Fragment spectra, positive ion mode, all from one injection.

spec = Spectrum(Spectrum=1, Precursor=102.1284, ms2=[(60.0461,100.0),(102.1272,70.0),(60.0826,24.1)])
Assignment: Tentative composition C6H16N+. Much of the strong signal is not assigned to this ion. It comes off at 7 s.

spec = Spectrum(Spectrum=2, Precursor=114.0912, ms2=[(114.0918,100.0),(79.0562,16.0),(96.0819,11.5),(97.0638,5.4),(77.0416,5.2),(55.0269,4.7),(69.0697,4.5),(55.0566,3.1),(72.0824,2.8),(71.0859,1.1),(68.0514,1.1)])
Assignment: Tentative composition C6H12NO+. This spectrum alone may not be enough to confirm it. It comes off at 8 s.

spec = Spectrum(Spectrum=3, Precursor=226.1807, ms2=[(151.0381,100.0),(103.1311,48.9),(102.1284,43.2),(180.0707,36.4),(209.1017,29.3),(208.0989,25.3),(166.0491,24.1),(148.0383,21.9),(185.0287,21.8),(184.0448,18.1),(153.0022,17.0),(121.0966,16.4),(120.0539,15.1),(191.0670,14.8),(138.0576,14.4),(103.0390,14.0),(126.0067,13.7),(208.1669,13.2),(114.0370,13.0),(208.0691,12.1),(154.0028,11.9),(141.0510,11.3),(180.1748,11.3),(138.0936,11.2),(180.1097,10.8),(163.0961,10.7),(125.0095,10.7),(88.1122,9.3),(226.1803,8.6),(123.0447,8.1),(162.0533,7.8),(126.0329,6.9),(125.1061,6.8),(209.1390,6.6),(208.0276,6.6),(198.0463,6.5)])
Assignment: Tentative composition C13H24NO2+. Much of the strong signal is not assigned to this ion. It comes off at 20 s.

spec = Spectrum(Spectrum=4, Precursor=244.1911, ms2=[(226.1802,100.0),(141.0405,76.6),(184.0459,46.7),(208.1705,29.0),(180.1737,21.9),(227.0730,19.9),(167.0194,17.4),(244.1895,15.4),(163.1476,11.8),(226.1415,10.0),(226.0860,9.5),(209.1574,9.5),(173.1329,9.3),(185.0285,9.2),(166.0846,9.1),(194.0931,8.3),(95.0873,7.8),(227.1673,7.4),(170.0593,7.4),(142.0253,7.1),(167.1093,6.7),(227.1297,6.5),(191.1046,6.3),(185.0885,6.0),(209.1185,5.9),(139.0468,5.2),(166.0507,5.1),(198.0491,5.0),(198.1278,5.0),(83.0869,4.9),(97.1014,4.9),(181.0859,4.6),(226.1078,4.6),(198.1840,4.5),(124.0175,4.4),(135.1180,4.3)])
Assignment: Tentatively N-Undecanoylglycine, CCCCCCCCCCC(=O)NCC(=O)O or a related isomer (C13H25NO3, [M+H]+). It comes off at 21 s.

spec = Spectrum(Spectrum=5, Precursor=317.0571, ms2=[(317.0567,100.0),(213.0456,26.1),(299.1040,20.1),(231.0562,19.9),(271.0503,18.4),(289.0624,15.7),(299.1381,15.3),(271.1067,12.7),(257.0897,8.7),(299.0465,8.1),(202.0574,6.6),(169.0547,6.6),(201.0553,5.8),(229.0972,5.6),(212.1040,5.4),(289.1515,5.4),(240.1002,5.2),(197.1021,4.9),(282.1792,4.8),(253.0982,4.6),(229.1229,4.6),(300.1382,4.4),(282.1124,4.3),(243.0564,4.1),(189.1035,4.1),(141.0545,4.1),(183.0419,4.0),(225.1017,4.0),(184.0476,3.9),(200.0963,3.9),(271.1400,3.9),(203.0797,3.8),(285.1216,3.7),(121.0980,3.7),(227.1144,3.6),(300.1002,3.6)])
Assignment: Mass differences fit H2O to 299.0465, CO to 289.0624, CH2O2 to 271.0503, C3H2O3 to 231.0562. Formula: undetermined. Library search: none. It comes off at 21 s.

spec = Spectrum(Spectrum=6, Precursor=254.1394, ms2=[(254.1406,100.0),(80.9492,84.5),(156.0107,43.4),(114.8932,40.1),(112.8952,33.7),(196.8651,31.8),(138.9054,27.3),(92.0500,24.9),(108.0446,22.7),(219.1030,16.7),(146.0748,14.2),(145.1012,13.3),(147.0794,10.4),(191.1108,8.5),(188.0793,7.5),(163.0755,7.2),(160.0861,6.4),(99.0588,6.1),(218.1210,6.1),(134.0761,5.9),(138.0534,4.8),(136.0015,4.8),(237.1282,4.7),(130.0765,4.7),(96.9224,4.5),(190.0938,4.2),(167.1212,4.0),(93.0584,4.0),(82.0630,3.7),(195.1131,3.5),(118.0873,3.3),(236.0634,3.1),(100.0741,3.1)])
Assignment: Mass differences fit H2O + NH3 to 219.1030. Low-mass fragments fit 145.1012 C11H13+, 92.0500 C6H6N+. Formula: undetermined. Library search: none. It comes off at 22 s.

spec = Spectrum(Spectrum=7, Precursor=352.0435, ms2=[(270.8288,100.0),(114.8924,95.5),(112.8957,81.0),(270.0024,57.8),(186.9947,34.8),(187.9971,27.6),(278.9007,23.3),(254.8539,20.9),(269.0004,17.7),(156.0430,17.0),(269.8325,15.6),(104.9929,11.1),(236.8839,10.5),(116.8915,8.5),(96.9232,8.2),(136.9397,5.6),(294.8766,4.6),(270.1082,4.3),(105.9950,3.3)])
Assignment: Tentative composition C14H14N3O4S2+. Much of the strong signal is not assigned to this ion. It comes off at 23 s.

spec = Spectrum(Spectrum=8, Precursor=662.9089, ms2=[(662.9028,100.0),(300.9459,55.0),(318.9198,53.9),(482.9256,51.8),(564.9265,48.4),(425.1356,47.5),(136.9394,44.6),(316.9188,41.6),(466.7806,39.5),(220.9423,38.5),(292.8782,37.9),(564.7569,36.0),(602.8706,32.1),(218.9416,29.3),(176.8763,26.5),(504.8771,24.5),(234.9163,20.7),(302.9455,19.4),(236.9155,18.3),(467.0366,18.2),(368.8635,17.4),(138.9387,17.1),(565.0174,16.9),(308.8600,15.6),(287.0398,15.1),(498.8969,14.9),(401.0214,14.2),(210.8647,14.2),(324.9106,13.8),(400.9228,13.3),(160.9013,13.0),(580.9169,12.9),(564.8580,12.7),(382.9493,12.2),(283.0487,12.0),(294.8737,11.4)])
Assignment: Likely inorganic or metal-containing ion. It comes off at 28 s.

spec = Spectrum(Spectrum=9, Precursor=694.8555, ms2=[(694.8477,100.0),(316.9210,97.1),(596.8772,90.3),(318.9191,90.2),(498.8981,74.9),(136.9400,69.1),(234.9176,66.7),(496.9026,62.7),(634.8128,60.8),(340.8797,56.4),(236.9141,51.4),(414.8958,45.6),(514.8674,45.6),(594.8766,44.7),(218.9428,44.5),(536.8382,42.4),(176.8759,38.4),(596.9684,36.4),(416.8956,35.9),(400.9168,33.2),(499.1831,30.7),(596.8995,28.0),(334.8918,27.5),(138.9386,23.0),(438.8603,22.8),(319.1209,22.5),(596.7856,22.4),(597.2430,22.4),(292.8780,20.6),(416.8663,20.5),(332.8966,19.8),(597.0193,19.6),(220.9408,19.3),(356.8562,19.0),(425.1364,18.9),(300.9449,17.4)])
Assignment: Likely inorganic or metal-containing ion. It comes off at 29 s.

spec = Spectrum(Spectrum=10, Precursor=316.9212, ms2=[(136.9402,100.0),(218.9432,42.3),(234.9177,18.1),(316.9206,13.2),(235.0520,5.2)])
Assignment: Probably not a sample metabolite as such: salt cluster ion, C4H9O8PNaK2+. It comes off at 30 s.

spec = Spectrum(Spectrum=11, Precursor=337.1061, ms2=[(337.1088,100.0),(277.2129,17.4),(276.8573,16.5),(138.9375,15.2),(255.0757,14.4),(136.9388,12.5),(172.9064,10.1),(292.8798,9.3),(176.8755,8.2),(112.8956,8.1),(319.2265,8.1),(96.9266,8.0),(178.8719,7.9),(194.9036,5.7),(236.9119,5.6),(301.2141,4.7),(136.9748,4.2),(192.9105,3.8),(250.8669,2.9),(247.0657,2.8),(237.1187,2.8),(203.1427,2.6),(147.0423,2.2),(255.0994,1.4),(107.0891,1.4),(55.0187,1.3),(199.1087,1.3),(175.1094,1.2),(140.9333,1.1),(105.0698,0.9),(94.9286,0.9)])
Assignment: Low-mass fragments fit 105.0698 C8H9+, 55.0187 C3H3O+. Formula: undetermined. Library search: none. It comes off at 31 s.

spec = Spectrum(Spectrum=12, Precursor=281.1157, ms2=[(135.0807,100.0,"C9H11O+"),(107.0861,26.3,"C8H11+"),(147.0651,13.5,"C6H11O4+"),(69.0351,12.1),(129.0544,9.6,"C6H9O3+"),(281.1152,7.8,"C13H17N2O5+ precursor"),(119.0853,6.5,"C9H11+"),(85.0295,5.5,"C4H5O2+"),(91.0555,4.9,"C7H7+"),(151.0279,4.7),(150.0264,4.5),(57.0357,4.3),(111.0442,4.3,"C6H7O2+"),(83.0500,3.8),(149.0238,3.4)])
Assignment: Tentative composition C13H17N2O5+. This scan alone may not settle the call. It comes off at 32 s.

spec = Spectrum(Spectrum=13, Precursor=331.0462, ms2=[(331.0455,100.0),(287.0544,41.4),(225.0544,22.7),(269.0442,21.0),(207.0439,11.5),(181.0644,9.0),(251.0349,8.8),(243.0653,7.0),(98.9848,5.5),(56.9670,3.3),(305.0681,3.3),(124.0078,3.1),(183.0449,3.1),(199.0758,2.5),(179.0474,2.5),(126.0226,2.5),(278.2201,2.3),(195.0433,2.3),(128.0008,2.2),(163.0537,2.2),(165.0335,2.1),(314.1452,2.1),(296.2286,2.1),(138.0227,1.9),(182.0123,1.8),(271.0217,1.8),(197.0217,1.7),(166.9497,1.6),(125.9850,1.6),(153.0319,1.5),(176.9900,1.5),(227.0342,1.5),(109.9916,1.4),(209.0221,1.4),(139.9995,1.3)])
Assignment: Probably not a sample metabolite as such: calcium adduct ion, CaC10H15N2O8+. It comes off at 33 s.

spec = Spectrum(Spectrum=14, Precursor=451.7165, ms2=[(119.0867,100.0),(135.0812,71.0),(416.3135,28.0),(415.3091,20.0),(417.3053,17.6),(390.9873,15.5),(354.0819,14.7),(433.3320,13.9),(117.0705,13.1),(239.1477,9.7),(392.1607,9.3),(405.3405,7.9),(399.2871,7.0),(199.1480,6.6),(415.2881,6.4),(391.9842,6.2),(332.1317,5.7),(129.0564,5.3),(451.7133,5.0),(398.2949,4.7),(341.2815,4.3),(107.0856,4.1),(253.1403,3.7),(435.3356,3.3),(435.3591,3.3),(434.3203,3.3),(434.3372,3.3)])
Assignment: Low-mass fragments fit 135.0812 C9H11O+, 119.0867 C9H11+, 117.0705 C9H9+. Formula: undetermined. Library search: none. It comes off at 36 s.

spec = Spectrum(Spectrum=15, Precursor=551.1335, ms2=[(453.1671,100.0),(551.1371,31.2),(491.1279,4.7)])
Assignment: Tentative formulas, best first: C24H27N2O11S+ (score 0.08, explains 91%). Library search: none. It comes off at 39 s.

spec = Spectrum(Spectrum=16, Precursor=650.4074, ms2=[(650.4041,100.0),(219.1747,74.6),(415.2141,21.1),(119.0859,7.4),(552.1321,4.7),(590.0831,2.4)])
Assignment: Low-mass fragments fit 119.0859 C9H11+. Tentative formulas, best first: C39H56NO7+ (score 0.08, explains 82%). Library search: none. It comes off at 39 s.

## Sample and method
Run type: pooled QC
Project: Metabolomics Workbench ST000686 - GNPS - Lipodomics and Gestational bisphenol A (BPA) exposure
